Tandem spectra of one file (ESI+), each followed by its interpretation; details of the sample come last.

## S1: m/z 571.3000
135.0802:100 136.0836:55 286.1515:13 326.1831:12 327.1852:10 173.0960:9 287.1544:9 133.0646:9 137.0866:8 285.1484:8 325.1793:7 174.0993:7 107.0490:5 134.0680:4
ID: Formula candidates: C31H43N2O8+ (88% of fragment height). Observed at 773 s.

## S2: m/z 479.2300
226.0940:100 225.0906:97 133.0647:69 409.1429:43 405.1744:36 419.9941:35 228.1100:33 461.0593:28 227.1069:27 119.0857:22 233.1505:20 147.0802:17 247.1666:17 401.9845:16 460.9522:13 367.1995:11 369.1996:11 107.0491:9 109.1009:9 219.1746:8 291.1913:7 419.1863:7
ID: Fragments with one fitting formula: 119.0857 C9H11+, 109.1009 C8H13+, 107.0491 C7H7O+. Observed at 778 s.

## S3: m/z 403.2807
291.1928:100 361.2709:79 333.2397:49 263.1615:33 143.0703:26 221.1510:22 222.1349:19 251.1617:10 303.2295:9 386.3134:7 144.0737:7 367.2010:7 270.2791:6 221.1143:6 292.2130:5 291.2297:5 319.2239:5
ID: Neutral losses: C2H2O to 361.2709. Fragments with one fitting formula: 143.0703 C7H11O3+. Observed at 783 s.

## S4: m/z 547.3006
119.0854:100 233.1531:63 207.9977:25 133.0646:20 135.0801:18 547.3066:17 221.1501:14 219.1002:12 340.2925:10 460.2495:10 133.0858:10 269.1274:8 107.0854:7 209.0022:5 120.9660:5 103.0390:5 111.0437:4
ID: Fragments with one fitting formula: 119.0854 C9H11+, 107.0854 C8H11+. Observed at 784 s.

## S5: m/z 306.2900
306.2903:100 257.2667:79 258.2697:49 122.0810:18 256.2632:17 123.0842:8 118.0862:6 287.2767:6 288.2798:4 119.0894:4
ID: No confident match or formula. Observed at 788 s.

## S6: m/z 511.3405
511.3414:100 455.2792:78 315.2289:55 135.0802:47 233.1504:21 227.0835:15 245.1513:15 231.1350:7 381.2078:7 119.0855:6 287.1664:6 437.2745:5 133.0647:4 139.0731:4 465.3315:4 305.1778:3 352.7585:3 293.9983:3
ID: Neutral losses: C4H8 to 455.2792. Fragments with one fitting formula: 119.0855 C9H11+. Observed at 798 s.

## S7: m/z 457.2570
161.1320:100[C12H17+] 119.0852:47[C9H11+] 245.1488:7
ID: Ion formula probably C27H37O6+. This scan alone may not settle the call. Confidence 0.74. Observed at 799 s.

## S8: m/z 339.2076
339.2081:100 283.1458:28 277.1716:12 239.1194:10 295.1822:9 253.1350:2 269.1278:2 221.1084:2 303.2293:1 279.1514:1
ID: Formula candidates: C19H32O3P+ (78% of fragment height); C20H32ClO2+ (78% of fragment height). Neutral losses: C4H8 to 283.1458. Observed at 803 s.

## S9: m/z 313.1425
91.0541:100[C7H7+] 149.0230:55[C8H5O3+] 267.2101:26 225.1637:9[C17H21+ (loss of C2O4)] 147.1165:9[C11H15+] 295.2045:8 295.1691:7 211.1479:6[C16H19+] 173.1324:6[C13H17+]
ID: Likely Benzyl butyl phthalate, CCCCOC(=O)c1ccccc1C(=O)OCc1ccccc1 or a close isomer (C19H20O4, [M+H]+). Likely class: Benzene and substituted derivatives. Confidence 0.72. Observed at 805 s.
Ranked candidates for C19H20O4 [M+H]+: Benzyl butyl phthalate, CCCCOC(=O)c1ccccc1C(=O)OCc1ccccc1 72% | something else 28%

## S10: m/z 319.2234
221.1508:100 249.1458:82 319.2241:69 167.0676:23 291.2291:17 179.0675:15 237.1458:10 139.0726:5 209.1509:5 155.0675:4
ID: Formula candidates: C18H32NaO3+ (91% of fragment height). Neutral losses: CO to 291.2291. Observed at 806 s.

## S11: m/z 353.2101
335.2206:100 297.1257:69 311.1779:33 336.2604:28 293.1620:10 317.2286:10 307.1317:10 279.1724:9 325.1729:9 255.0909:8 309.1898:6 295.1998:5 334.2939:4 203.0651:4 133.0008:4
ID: Ion formula probably C23H29O3+. This scan alone may not settle the call. Much of the strong signal is not assigned to this ion. Observed at 808 s.

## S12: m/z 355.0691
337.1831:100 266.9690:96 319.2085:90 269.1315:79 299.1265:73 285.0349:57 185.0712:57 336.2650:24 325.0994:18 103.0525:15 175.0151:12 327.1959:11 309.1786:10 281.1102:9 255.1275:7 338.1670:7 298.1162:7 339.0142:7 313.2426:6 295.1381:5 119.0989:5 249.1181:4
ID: Reads as siloxane background ion. This scan alone may not settle the call. Confidence 0.93. Observed at 820 s.

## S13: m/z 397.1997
119.0854:100[C9H11+] 135.0801:74[C9H11O+] 133.0645:50[C9H9O+] 207.1012:30[C12H15O3+] 107.0854:21[C8H11+] 101.0232:21[C4H5O3+] 95.0491:10[C6H7O+] 249.1454:9 129.0544:7[C6H9O3+] 111.0439:7[C6H7O2+] 161.0958:7[C11H13O+] 145.1009:6[C11H13+] 221.1506:6 361.2350:5 171.1165:5[C13H15+] 269.1270:5 199.1114:5[C14H15O+] 113.0596:4[C6H9O2+] 149.0958:4[C10H13O+]
ID: Likely formula C24H28O5 ([M+H]+, ion C24H29O5+). Confidence 0.75. Observed at 835 s.

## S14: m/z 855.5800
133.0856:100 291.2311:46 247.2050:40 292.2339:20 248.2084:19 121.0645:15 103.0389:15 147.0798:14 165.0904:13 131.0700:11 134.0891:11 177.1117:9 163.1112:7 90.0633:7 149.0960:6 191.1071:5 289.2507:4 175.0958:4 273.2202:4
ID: Fragments with one fitting formula: 149.0960 C10H13O+, 103.0389 C4H7O3+. Observed at 836 s.

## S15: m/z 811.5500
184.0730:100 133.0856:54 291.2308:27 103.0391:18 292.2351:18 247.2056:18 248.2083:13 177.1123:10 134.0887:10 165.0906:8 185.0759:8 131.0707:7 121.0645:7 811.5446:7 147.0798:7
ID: Fragments with one fitting formula: 131.0707 C6H11O3+, 103.0391 C4H7O3+. Observed at 843 s.

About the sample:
Species: Homo sapiens
Instrument: LTQ Orbitrap Velos
Preparation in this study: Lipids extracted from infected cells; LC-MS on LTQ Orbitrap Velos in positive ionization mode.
Dose: MOI 5
Time: 36 h post-infection
Method: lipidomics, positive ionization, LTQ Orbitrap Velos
Material: cells
Strain: 2B4
Treatment: icSARS-CoV infection
Title: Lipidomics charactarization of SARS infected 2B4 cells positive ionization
Keywords: proteomics
